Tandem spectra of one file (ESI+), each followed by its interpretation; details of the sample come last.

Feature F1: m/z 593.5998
309.323 0.07, 310.310 0.77 C20H40NO+, 311.316 0.21, 313.272 0.11, 327.336 0.87, 328.341 0.22, 338.342 0.75 C22H44NO+, 339.347 0.22, 355.296 0.05, 355.369 1.00 C22H47N2O+, 356.373 0.22, 591.495 0.57, 593.601 0.40 precursor
Annotation: Best ion formula, uncertain: C38H77N2O2+. This spectrum alone may not be enough to confirm it. It comes off at 763 s.
Ranked candidates for C38H76N2O2 [M+H]+: CCCCCCCCCCCCCCCCCC(=O)NCCNC(=O)CCCCCCCCCCCCCCCCC (0.39); not listed (0.61)

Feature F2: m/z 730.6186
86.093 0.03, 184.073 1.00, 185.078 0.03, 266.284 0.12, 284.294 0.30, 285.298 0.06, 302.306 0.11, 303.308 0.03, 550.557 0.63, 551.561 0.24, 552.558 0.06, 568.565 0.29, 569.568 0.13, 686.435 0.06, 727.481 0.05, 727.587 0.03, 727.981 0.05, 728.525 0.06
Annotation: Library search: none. No confident formula. Losses from the precursor: C6H10O5 to 568.565, C6H12O6 to 550.557. It comes off at 675 s.

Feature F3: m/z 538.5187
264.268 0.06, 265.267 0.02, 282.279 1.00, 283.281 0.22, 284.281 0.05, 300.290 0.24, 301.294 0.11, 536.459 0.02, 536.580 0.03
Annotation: Ion C34H68NO3+, likely [M+H]+ of C34H67NO3; structure open. It comes off at 744 s.

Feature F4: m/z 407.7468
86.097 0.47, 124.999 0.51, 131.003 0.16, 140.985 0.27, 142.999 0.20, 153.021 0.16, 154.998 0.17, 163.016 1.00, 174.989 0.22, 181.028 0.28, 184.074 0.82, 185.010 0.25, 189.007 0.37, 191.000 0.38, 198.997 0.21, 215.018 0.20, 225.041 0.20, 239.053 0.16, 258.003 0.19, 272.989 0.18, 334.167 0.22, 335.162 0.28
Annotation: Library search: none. No confident formula. Fragments with one fitting formula: 86.097 C5H12N+. It comes off at 793 s.

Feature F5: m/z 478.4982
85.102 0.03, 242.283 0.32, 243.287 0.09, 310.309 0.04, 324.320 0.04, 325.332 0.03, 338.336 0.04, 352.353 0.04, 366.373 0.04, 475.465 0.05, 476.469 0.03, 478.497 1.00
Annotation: The ion is C32H64NO+. A better scan would help confirm this. It comes off at 730 s.

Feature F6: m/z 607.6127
86.097 0.16 C5H12N+, 103.124 0.04, 109.103 0.03, 239.239 0.04, 324.327 0.31 C21H42NO+, 325.330 0.06, 341.353 1.00 C21H45N2O+, 342.360 0.29, 343.362 0.05, 352.360 0.31, 353.356 0.08, 369.383 0.92 C23H49N2O+, 370.389 0.37, 371.390 0.03, 605.511 0.04, 607.616 0.47 precursor
Annotation: Ion C39H79N2O2+, likely [M+H]+ of C39H78N2O2; structure open. Likely class: Fatty Acyls. It comes off at 777 s.
Ranked candidates for C39H78N2O2 [M+H]+: CCCCCCCCCCCCCCCCCC(=O)NCCCCCNC(=O)CCCCCCCCCCCCCCC (in silico) (0.19); not listed (0.81)

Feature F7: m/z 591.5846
72.083 0.08, 306.279 0.56 C20H36NO+, 307.283 0.12, 308.296 0.87 C20H38NO+, 309.298 0.19, 309.327 0.10 C20H41N2+, 310.311 1.00 C20H40NO+, 311.314 0.28, 324.290 0.11 C20H38NO2+, 325.322 0.15 C20H41N2O+, 326.311 0.14, 327.337 1.00 C20H43N2O+, 328.340 0.21, 336.328 0.67 C22H42NO+, 337.330 0.16, 338.336 0.06, 353.354 0.72 C22H45N2O+, 354.357 0.18, 355.367 0.13, 588.553 0.10, 589.479 0.09, 591.586 0.41 precursor
Annotation: Ion C38H75N2O2+, likely [M+H]+ of C38H74N2O2; structure open. It comes off at 710 s.
Ranked candidates for C38H74N2O2 [M+H]+: N-[2-[[(Z)-octadec-9-enoyl]amino]ethyl]octadecanamide, CCCCCCCCC=CCCCCCCCC(=O)NCCNC(=O)CCCCCCCCCCCCCCCCC (0.30); CCCCCCCCC=CCCCCCCCC(=O)NCCCCNC(=O)CCCCCCCCCCCCCCC (in silico) (0.06); not listed (0.64)

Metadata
Source given for the study: food metagenome
Instrument: maXis
Method: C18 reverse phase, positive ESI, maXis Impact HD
Extract: ethanol-water
Material: food
Title: GFOP - Food - Plate1-26;28
